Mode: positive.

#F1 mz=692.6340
57.0345 [16%] <C3H5O+>, 59.0500 [100%] <C3H7O+>, 71.1048 [24%], 73.0294 [28%] <C3H5O2+>
83.0869 [8%] <C6H11+>, 87.0446 [20%] <C4H7O2+>, 89.0602 [21%], 106.0962 [7%]
115.0758 [21%] <C6H11O2+>, 115.0871 [14%], 117.0914 [48%] <C6H13O2+>, 131.0708 [13%]
131.0883 [9%], 133.0858 [38%], 155.0057 [7%], 175.1334 [25%]
177.1125 [18%], 233.1746 [18%], 277.2167 [22%] <C18H29O2+>, 283.2646 [7%] <C18H35O2+>
294.8677 [10%], 304.8999 [10%], 503.7371 [9%], 595.7422 [9%]
ID: Ion formula probably C47H82NO2+. This scan alone may not settle the call. Observed at 1879 s. Collision energy 20.

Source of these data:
Sample origin: Homo sapiens
Instrument: Thermo Q Exactive Plus Orbitrap
Study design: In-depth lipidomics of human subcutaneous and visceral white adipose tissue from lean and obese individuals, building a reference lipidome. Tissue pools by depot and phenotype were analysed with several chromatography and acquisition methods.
Material: adipose tissue
Clinical group: obese
Sample metadata: depot location: Subcutaneous
Title: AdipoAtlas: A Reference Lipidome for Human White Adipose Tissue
